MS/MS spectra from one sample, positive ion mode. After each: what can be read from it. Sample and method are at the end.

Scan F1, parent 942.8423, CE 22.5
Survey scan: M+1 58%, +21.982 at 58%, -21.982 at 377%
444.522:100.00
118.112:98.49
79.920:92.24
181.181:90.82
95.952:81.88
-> Best ion formula, uncertain: C60H112NO6+. A better scan would help confirm this. Much of the strong signal is not assigned to this ion. RT 14.5 min.

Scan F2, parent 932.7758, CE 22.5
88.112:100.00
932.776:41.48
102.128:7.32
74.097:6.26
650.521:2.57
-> Composition C59H104NaO6+; not identified further. The selected precursor is its M+1 isotope peak. The spectrum may be mixed. RT 14.5 min.

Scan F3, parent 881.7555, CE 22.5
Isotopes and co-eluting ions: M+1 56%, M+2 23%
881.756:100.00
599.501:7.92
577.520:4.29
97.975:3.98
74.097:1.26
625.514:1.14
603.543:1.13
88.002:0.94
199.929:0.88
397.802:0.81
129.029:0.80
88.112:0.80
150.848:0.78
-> Ion C55H102NaO6+, likely [M+Na]+ of C55H102O6; structure open. Class: Glycerolipids. A better scan would help confirm this. RT 14.5 min.
Annotated peaks: 881.756 C55H102NaO6+ precursor; 625.514 C39H70NaO4+

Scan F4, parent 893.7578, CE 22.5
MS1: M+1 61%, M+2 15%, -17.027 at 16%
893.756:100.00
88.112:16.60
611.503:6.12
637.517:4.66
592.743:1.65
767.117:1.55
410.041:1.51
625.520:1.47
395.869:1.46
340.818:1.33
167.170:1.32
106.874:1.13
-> Best ion formula, uncertain: C56H102NaO6+. A better scan would help confirm this. RT 14.5 min.

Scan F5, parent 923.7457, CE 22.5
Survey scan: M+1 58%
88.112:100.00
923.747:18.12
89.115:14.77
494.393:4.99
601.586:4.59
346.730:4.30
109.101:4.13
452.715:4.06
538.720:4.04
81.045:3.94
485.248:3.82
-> Composition C57H104KO6+; not identified further. This ion alone may not settle the call. Much of the strong signal is not assigned to this ion. RT 14.5 min.

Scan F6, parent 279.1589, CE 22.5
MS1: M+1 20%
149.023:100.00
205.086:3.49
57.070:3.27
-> Ion C16H23O4+, likely [M+H]+ of C16H22O4; structure open. RT 14.6 min.
Annotated peaks: 149.023 C8H5O3+
Structure candidates for C16H22O4 [M+H]+, most likely first: Dibutyl phthalate, CCCCOC(=O)c1ccccc1C(=O)OCCCC (0.43); Diisobutyl phthalate, CC(C)COC(=O)c1ccccc1C(=O)OCC(C)C (0.09); Butyl isobutyl phthalate, CCCCOC(=O)c1ccccc1C(=O)OCC(C)C (0.07); Octyl hydrogen phthalate, CCCCCCCCOC(=O)c1ccccc1C(=O)O (0.06); something else (0.35)

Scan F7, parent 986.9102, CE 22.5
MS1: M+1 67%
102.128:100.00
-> Best ion formula, uncertain: C63H120NO6+. Class: Glycerolipids. A better scan would help confirm this. RT 14.6 min.

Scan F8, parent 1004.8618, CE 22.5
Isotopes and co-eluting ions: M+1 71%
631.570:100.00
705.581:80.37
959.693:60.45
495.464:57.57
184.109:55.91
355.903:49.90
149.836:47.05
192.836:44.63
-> Best ion formula, uncertain: C65H114NO6+. RT 14.6 min.
Annotated peaks: 705.581 C47H77O4+

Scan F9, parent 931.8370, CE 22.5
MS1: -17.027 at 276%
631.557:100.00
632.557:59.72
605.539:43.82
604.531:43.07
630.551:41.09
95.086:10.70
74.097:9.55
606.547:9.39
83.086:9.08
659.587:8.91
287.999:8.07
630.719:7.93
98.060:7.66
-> By mass alone: 95.086 C7H11+, 83.086 C6H11+, 74.097 C4H12N+. No confident formula. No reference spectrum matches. RT 14.6 min.

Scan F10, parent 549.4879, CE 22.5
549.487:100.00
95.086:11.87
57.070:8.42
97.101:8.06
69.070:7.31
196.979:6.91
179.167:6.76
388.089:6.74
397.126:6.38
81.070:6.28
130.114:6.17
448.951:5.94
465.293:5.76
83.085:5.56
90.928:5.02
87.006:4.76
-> Best ion formula, uncertain: C35H65O4+. RT 14.6 min.

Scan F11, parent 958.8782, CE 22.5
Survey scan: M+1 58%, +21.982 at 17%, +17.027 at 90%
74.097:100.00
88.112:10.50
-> Best ion formula, uncertain: C61H116NO6+. RT 14.7 min.

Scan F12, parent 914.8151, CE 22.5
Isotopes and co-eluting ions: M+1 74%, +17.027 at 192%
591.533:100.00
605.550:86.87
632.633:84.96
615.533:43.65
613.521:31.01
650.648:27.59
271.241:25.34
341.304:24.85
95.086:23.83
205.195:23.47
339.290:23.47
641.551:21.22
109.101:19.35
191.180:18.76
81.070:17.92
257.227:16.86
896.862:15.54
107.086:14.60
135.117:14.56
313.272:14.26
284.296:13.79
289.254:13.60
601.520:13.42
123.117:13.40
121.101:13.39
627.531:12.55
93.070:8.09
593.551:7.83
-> Composition C58H108NO6+; not identified further. A better scan would help confirm this. RT 14.7 min.
Annotated peaks: 650.648 C42H84NO3+; 641.551 C42H73O4+; 632.633 C42H82NO2+; 627.531 C41H71O4+; 615.533 C40H71O4+; 613.521 C40H69O4+; 605.550 C39H73O4+; 601.520 C39H69O4+; 593.551 C38H73O4+; 591.533 C38H71O4+; 341.304 C21H41O3+; 339.290 C21H39O3+; 313.272 C19H37O3+; 289.254 C20H33O+; 284.296 C18H38NO+; 271.241 C20H31+; 257.227 C19H29+; 205.195 C15H25+; 191.180 C14H23+; 135.117 C10H15+; 123.117 C9H15+; 121.101 C9H13+; 109.101 C8H13+; 107.086 C8H11+; 95.086 C7H11+; 93.070 C7H9+; 81.070 C6H9+

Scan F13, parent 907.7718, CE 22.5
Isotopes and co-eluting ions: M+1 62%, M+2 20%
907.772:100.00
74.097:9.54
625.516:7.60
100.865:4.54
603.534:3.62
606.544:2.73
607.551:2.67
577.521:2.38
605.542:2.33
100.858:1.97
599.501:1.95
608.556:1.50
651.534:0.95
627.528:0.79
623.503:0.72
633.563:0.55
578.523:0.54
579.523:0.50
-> Composition C57H104NaO6+; not identified further. RT 14.7 min.

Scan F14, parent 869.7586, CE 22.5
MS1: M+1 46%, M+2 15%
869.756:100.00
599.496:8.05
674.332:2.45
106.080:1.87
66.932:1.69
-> Composition C54H102NaO6+; not identified further. This ion alone may not settle the call. RT 14.7 min.

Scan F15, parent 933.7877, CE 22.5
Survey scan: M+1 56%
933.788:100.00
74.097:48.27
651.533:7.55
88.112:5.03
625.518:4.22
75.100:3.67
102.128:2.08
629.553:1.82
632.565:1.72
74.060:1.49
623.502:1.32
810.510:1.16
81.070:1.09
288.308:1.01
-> Composition C59H106NaO6+; not identified further. A better scan would help confirm this. RT 14.7 min.

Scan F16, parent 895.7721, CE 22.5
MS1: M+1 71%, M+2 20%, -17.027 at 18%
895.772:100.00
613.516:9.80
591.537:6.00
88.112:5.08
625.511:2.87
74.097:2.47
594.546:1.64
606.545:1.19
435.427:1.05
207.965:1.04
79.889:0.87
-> Best ion formula, uncertain: C56H104NaO6+. RT 14.7 min.
Annotated peaks: 895.772 C56H104NaO6+ precursor; 591.537 C38H71O4+

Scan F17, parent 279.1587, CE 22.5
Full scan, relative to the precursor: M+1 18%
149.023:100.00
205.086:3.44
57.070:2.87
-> Ion C16H23O4+, likely [M+H]+ of C16H22O4; structure open. Class: Benzene and substituted derivatives. RT 14.7 min.
Annotated peaks: 149.023 C8H5O3+
Structure candidates for C16H22O4 [M+H]+, most likely first: Dibutyl phthalate, CCCCOC(=O)c1ccccc1C(=O)OCCCC (0.44); Diisobutyl phthalate, CC(C)COC(=O)c1ccccc1C(=O)OCC(C)C (0.10); Butyl isobutyl phthalate, CCCCOC(=O)c1ccccc1C(=O)OCC(C)C (0.06); Octyl hydrogen phthalate, CCCCCCCCOC(=O)c1ccccc1C(=O)O (0.06); something else (0.34)

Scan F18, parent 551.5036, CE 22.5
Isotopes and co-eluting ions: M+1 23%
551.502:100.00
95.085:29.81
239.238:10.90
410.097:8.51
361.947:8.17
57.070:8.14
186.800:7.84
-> Composition C35H67O4+; not identified further. A better scan would help confirm this. RT 14.7 min.
Annotated peaks: 551.502 C35H67O4+ precursor; 239.238 C16H31O+; 95.085 C7H11+; 57.070 C4H9+

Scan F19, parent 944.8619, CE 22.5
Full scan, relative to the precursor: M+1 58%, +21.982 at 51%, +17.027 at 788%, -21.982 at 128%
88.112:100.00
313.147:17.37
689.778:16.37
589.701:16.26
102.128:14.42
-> Best ion formula, uncertain: C60H114NO6+. RT 14.7 min.

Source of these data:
Source: Homo sapiens
Instrument: Thermo Q Exactive Orbitrap
Time: 24 h
Material: HepG2 cells
Strain: HepG2
Method: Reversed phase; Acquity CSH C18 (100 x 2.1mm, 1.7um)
Treatment: untreated control
Title: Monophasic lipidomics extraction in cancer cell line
